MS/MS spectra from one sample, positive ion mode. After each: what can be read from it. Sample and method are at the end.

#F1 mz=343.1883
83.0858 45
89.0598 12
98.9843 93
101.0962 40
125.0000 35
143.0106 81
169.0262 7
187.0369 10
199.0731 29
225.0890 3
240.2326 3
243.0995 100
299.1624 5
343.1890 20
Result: [M+H]+ of C14H31O7P; best candidate, uncertain: bis(2-butoxyethyl) 2-hydroxyethyl phosphate, CCCCOCCOP(=O)(OCCO)OCCOCCCC. RT = 483 s.
Chance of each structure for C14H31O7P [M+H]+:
bis(2-butoxyethyl) 2-hydroxyethyl phosphate, CCCCOCCOP(=O)(OCCO)OCCOCCCC 0.63
CCCCOCCOCCOP(=O)(O)OCCOCCCC (in silico) 0.05
something else 0.32
Peaks:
m/z 83.0858 C6H11+
m/z 89.0598 C4H9O2+
m/z 98.9843 H4O4P+
m/z 101.0962 C6H13O+
m/z 125.0000 C2H6O4P+
m/z 143.0106 C2H8O5P+
m/z 169.0262 C4H10O5P+
m/z 187.0369 C4H12O6P+
m/z 199.0731 C6H16O5P+
m/z 243.0995 C8H20O6P+
m/z 299.1624 C12H28O6P+ (loss of C2H4O)
m/z 343.1890 C14H32O7P+ (precursor)

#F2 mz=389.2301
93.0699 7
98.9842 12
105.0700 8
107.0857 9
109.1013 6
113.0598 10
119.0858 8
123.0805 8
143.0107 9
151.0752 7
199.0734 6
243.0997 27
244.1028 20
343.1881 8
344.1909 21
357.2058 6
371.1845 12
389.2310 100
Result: Likely formula C21H34O5 ([M+Na]+, ion C21H34NaO5+). RT = 484 s.
Peaks:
m/z 93.0699 C7H9+
m/z 105.0700 C8H9+
m/z 107.0857 C8H11+
m/z 109.1013 C8H13+
m/z 113.0598 C6H9O2+
m/z 119.0858 C9H11+
m/z 123.0805 C8H11O+
m/z 143.0107 C7H4NaO2+
m/z 151.0752 C9H11O2+
m/z 199.0734 C11H12NaO2+
m/z 243.0997 C13H16NaO3+
m/z 343.1881 C19H28NaO4+ (loss of C2H6O)
m/z 389.2310 C21H34NaO5+ (precursor)

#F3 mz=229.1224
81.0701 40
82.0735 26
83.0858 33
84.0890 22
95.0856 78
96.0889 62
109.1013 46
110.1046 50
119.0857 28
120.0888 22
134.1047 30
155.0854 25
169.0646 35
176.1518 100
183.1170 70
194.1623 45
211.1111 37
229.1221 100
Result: Likely formula C15H16O2 ([M+H]+, ion C15H17O2+). RT = 487 s.
Peaks:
m/z 81.0701 C6H9+
m/z 83.0858 C6H11+
m/z 95.0856 C7H11+
m/z 109.1013 C8H13+
m/z 119.0857 C9H11+
m/z 155.0854 C12H11+ (loss of C3H6O2)
m/z 169.0646 C12H9O+ (loss of C3H8O)
m/z 183.1170 C14H15+ (loss of CH2O2)
m/z 211.1111 C15H15O+ (loss of H2O)
m/z 229.1221 C15H17O2+ (precursor)

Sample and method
Source given for the study: Ocean Environmental Samples
Acquired on: Q Exactive
Run details: method: Q Exactive
Study: 220420 EcoHABMBARI0421 EnvMetabOrbi
